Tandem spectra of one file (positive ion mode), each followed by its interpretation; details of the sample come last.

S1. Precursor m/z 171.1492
171.149 / 93 <precursor>, 165.988 / 2, 89.071 / 100 <C3H9N2O+>, 83.086 / 24 <C6H11+>, 72.045 / 89 <C3H6NO+>
69.071 / 2, 55.055 / 10 <C4H7+>
Annotation: Likely formula C9H18N2O ([M+H]+, ion C9H19N2O+). RT 59 s.
Ranked candidates for C9H18N2O [M+H]+: 3-Cyclohexyl-1,1-dimethylurea, CN(C)C(=O)NC1CCCCC1: 28%; none of these: 72%

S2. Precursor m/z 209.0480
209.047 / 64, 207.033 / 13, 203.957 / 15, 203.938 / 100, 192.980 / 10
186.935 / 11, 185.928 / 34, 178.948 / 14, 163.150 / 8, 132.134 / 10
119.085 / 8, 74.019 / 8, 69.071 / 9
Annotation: Reads as inorganic or metal-containing ion. RT 59 s.

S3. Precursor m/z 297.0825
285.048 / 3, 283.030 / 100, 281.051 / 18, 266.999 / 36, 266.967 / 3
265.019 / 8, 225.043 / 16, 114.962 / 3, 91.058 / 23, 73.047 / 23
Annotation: Likely iron adduct ion: FeC10H25O4S+. RT 61 s.

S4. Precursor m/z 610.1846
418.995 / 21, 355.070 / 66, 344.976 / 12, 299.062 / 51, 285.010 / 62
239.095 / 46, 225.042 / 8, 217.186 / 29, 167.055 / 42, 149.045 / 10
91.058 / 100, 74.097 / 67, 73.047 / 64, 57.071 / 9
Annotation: Reads as siloxane background ion. RT 62 s.

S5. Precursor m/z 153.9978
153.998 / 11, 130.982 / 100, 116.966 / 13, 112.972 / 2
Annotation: Reads as inorganic or metal-containing ion. RT 68 s.

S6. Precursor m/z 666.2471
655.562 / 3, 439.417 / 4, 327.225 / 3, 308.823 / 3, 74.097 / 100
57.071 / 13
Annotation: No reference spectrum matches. Formula: undetermined. Small ions: 74.097 C4H12N+, 57.071 C4H9+. RT 71 s.

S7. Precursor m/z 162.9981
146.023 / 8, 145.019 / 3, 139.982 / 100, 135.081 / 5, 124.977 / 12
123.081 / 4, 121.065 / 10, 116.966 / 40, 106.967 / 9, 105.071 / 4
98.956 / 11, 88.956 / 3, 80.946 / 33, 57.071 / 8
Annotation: Reads as inorganic or metal-containing ion. RT 76 s.

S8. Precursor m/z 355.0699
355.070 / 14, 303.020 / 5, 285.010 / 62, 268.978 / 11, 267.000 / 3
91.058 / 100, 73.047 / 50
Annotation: Reads as siloxane background ion. RT 78 s.

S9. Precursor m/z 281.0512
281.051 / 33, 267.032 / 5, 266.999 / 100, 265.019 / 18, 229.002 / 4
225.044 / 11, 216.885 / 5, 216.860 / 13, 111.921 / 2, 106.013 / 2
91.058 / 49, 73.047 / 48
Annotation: Reads as siloxane background ion. RT 80 s.

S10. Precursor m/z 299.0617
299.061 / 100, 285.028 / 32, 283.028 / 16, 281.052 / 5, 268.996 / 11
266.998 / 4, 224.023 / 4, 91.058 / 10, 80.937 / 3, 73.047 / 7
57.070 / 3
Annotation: Reads as metal adduct ion. RT 84 s.

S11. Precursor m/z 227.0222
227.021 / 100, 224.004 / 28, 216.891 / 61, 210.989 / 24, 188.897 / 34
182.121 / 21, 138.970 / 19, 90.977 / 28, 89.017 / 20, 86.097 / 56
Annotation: Reads as inorganic or metal-containing ion. RT 85 s.

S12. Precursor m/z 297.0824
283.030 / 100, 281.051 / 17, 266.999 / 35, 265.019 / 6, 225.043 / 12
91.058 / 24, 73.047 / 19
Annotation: Likely iron adduct ion: FeC10H25O4S+. RT 89 s.

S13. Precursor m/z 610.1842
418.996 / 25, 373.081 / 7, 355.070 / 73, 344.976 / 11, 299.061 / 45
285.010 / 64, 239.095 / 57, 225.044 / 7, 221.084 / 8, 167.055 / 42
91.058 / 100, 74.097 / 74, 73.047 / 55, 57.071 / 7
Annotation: Reads as siloxane background ion. RT 94 s.

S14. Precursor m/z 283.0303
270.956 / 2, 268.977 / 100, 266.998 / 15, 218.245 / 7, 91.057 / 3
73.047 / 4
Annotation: Reads as inorganic or metal-containing ion. RT 97 s.

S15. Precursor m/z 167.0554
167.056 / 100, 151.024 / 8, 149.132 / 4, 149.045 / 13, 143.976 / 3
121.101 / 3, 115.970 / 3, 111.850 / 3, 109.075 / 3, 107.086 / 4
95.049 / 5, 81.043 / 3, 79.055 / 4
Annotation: Reads as siloxane background ion. RT 99 s.

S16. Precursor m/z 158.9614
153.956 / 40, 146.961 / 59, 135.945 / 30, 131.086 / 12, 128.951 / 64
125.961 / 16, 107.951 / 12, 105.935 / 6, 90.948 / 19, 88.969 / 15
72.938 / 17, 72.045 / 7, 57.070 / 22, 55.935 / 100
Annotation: Reads as inorganic or metal-containing ion. RT 105 s.

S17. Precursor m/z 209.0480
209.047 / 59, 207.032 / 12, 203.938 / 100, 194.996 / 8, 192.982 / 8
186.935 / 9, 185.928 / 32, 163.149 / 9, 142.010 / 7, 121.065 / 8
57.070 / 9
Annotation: Reads as inorganic or metal-containing ion. RT 110 s.

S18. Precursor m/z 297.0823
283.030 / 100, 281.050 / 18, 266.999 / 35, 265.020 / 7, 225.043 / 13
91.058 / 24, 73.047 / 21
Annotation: Likely iron adduct ion: FeC10H25O4S+. RT 111 s.

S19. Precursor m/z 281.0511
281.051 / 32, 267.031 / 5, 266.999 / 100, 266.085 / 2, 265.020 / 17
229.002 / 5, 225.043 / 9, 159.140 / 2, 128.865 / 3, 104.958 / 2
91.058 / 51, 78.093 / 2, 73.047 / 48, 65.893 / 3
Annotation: Reads as siloxane background ion. RT 112 s.

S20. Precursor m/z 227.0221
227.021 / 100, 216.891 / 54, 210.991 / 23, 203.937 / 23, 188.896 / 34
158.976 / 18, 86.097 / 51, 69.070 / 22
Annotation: Reads as inorganic or metal-containing ion. A better scan would help confirm this. RT 119 s.

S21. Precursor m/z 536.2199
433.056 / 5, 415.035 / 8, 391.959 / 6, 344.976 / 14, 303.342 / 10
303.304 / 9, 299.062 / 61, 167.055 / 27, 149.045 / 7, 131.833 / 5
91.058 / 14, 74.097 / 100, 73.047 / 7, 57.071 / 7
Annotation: Reads as siloxane background ion. RT 119 s.

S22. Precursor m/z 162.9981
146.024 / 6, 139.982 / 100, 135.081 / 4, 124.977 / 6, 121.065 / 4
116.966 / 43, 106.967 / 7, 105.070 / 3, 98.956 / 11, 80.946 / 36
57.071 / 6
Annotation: Reads as inorganic or metal-containing ion. RT 133 s.

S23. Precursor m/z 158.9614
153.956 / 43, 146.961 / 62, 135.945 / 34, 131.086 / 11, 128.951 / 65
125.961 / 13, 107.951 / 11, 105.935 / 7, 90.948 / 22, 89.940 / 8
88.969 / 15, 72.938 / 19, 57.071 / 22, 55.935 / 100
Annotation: Reads as inorganic or metal-containing ion. RT 133 s.

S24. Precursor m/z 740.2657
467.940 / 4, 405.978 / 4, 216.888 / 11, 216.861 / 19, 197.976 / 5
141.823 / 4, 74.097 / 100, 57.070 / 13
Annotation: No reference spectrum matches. Formula: undetermined. Small ions: 74.097 C4H12N+, 57.070 C4H9+. RT 135 s.

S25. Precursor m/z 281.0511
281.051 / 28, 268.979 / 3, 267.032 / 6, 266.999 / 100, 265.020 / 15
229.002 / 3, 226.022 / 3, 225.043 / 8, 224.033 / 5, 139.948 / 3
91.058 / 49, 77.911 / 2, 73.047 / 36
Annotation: Reads as siloxane background ion. RT 136 s.

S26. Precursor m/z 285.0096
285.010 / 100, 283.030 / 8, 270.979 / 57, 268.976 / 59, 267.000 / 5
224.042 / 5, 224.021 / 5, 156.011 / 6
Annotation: Reads as inorganic or metal-containing ion. RT 146 s.

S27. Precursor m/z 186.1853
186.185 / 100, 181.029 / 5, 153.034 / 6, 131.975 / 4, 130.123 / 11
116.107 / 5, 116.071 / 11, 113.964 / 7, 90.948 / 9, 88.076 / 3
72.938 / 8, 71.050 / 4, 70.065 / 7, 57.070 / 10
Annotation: Likely formula C11H23NO ([M+H]+, ion C11H24NO+). RT 147 s.

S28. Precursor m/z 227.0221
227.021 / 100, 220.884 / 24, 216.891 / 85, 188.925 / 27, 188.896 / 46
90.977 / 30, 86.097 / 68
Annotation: Reads as inorganic or metal-containing ion. RT 148 s.

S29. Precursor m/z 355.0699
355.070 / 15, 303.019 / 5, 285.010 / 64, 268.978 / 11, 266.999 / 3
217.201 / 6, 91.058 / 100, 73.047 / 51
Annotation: Reads as siloxane background ion. RT 151 s.

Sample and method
Instrument: Q Exactive HF
Preparation in this study: Supernatant SPE or methanol-water (4:1) cell pellet extraction; Kinetex C18 micro-flow column, positive ESI, data-dependent MS/MS on Q Exactive HF.
Run details: method: C18 reverse phase, positive ESI, Q Exactive HF; run type: pooled QC
Study: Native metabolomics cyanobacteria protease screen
